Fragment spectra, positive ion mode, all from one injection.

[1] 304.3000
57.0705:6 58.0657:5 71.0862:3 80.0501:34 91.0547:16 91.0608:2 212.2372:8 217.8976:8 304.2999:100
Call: [M]+ of C21H38N; a weak lead is Benzododecinium, CCCCCCCCCCCC[N+](C)(C)Cc1ccccc1 or something close to it. Estimated probability 0.69. tR 10.2 min.
Candidates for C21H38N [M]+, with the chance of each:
- Benzododecinium, CCCCCCCCCCCC[N+](C)(C)Cc1ccccc1, p=0.69
- Cetylpyridinium, CCCCCCCCCCCCCCCC[n+]1ccccc1, p=0.06
- something else, p=0.25
Fragment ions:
- m/z 304.2999 C21H38N+ (precursor)
- m/z 212.2372 C14H30N+ (loss of C7H8)
- m/z 91.0547 C7H7+
- m/z 80.0501 C5H6N+
- m/z 71.0862 C5H11+
- m/z 58.0657 C3H8N+
- m/z 57.0705 C4H9+

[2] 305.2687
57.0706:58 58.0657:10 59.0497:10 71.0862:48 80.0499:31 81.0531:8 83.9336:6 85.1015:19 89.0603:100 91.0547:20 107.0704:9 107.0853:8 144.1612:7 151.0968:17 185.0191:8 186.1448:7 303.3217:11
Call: [M+H]+ of C17H36O4; a weak lead is 2-[2-(2-undecoxyethoxy)ethoxy]ethanol, CCCCCCCCCCCOCCOCCOCCO or something close to it. Estimated probability 0.62. tR 10.2 min.
Candidates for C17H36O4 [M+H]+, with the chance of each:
- 2-[2-(2-undecoxyethoxy)ethoxy]ethanol, CCCCCCCCCCCOCCOCCOCCO, p=0.62
- something else, p=0.38
Fragment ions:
- m/z 151.0968 C6H15O4+ (loss of C11H22)
- m/z 107.0853 C8H11+ (loss of C9H26O4)
- m/z 107.0704 C4H11O3+ (loss of C13H26O)
- m/z 91.0547 C7H7+
- m/z 85.1015 C6H13+
- m/z 71.0862 C5H11+
- m/z 59.0497 C3H7O+
- m/z 57.0706 C4H9+

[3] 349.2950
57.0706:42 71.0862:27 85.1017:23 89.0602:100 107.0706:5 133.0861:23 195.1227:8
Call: Likely 2-[2-[2-(2-undecoxyethoxy)ethoxy]ethoxy]ethanol, CCCCCCCCCCCOCCOCCOCCOCCO or a close isomer (C19H40O5, [M+H]+). Likely class: Organooxygen compounds. Estimated probability 0.72. tR 10.2 min.
Candidates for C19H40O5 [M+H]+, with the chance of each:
- 2-[2-[2-(2-undecoxyethoxy)ethoxy]ethoxy]ethanol, CCCCCCCCCCCOCCOCCOCCOCCO, p=0.72
- something else, p=0.28
Fragment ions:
- m/z 195.1227 C8H19O5+ (loss of C11H22)
- m/z 107.0706 C4H11O3+
- m/z 85.1017 C6H13+
- m/z 71.0862 C5H11+
- m/z 57.0706 C4H9+

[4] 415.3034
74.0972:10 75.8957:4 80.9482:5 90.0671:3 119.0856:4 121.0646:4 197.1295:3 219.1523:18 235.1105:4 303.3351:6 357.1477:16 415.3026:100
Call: Tentative composition C21H44NaO6+. Another ion of the same compound would help confirm this. tR 10.3 min.

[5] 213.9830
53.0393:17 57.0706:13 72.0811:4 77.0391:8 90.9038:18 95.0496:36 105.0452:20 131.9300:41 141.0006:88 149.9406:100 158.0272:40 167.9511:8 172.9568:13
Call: Likely inorganic or metal-containing ion. A better scan would help confirm this. Estimated probability 0.78. tR 10.3 min.

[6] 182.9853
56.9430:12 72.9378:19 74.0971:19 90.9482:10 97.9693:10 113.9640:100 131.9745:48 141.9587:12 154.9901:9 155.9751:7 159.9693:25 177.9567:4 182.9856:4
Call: Likely inorganic or metal-containing ion. Estimated probability 0.80. tR 10.3 min.

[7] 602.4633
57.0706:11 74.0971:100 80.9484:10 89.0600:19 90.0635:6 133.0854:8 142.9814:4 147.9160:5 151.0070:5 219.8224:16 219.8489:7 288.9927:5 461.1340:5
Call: By mass alone: 89.0600 C4H9O2+, 74.0971 C4H12N+. Formula candidates: C33H64NO8+ 0.23. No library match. tR 10.3 min.

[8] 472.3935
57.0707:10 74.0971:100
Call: Formula candidates: C34H50N+ 0.65. Under C34H50N+: fragment formulas: 74.0971 C4H12N+, 57.0707 C4H9+. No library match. tR 10.3 min.

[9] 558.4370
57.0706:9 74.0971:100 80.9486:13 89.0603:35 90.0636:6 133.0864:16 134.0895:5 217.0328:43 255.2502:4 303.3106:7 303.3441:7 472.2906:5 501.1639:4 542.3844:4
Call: By mass alone: 133.0864 C6H13O3+, 89.0603 C4H9O2+, 74.0971 C4H12N+. Formula: undetermined. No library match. tR 10.3 min.

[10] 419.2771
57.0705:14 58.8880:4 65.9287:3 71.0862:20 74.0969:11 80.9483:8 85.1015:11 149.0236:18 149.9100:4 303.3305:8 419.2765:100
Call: By mass alone: 85.1015 C6H13+, 74.0969 C4H12N+, 71.0862 C5H11+, 57.0705 C4H9+. Formula: undetermined. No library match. tR 10.4 min.

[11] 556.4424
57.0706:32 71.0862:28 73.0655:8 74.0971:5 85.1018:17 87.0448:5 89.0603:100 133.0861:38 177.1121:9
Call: Likely Octaethylene glycol monododecyl ether, CCCCCCCCCCCCOCCOCCOCCOCCOCCOCCOCCOCCO or a close isomer (C28H58O9, [M+NH4]+). Likely class: Organooxygen compounds. Estimated probability 0.74. tR 10.5 min.
Candidates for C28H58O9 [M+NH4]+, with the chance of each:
- Octaethylene glycol monododecyl ether, CCCCCCCCCCCCOCCOCCOCCOCCOCCOCCOCCOCCO, p=0.74
- something else, p=0.26
Fragment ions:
- m/z 177.1121 C8H17O4+
- m/z 133.0861 C6H13O3+
- m/z 89.0603 C4H9O2+
- m/z 87.0448 C4H7O2+
- m/z 85.1018 C6H13+
- m/z 73.0655 C4H9O+
- m/z 71.0862 C5H11+
- m/z 57.0706 C4H9+

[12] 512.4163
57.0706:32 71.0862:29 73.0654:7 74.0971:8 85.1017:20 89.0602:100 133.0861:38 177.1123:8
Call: [M+NH4]+ of C26H54O8; a weak lead is Dodecylheptaglycol, CCCCCCCCCCCCOCCOCCOCCOCCOCCOCCOCCO or something close to it. Likely class: Organooxygen compounds. Estimated probability 0.53. tR 10.5 min.
Candidates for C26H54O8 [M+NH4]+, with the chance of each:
- Dodecylheptaglycol, CCCCCCCCCCCCOCCOCCOCCOCCOCCOCCOCCO, p=0.53
- something else, p=0.47
Fragment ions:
- m/z 177.1123 C8H17O4+
- m/z 133.0861 C6H13O3+
- m/z 89.0602 C4H9O2+
- m/z 85.1017 C6H13+
- m/z 73.0654 C4H9O+
- m/z 71.0862 C5H11+
- m/z 57.0706 C4H9+

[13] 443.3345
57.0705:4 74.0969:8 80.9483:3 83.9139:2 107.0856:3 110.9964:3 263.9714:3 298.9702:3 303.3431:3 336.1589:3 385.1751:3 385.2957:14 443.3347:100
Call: Tentative composition C23H48NaO6+. Another ion of the same compound would help confirm this. tR 10.5 min.

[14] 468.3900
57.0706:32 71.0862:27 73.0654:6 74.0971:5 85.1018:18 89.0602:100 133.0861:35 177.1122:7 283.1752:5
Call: [M+NH4]+ of C24H50O7; a weak lead is Hexaethylene glycol monododecyl ether, CCCCCCCCCCCCOCCOCCOCCOCCOCCOCCO or something close to it. Likely class: Organooxygen compounds. Estimated probability 0.56. tR 10.5 min.
Candidates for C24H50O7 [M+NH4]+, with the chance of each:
- Hexaethylene glycol monododecyl ether, CCCCCCCCCCCCOCCOCCOCCOCCOCCOCCO, p=0.56
- something else, p=0.44
Fragment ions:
- m/z 283.1752 C12H27O7+ (loss of C12H27N)
- m/z 85.1018 C6H13+
- m/z 73.0654 C4H9O+
- m/z 71.0862 C5H11+
- m/z 57.0706 C4H9+

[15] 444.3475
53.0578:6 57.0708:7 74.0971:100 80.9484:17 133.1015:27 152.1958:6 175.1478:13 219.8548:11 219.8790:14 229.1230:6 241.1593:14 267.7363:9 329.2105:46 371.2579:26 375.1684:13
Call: By mass alone: 133.1015 C10H13+, 74.0971 C4H12N+. Formula: undetermined. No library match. tR 10.5 min.

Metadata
Source given for the study: environmental samples
MS platform: Q Exactive
Material: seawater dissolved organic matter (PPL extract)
Setting: shipboard incubation experiment
Method: LC-MS/MS positive mode, Q Exactive
Data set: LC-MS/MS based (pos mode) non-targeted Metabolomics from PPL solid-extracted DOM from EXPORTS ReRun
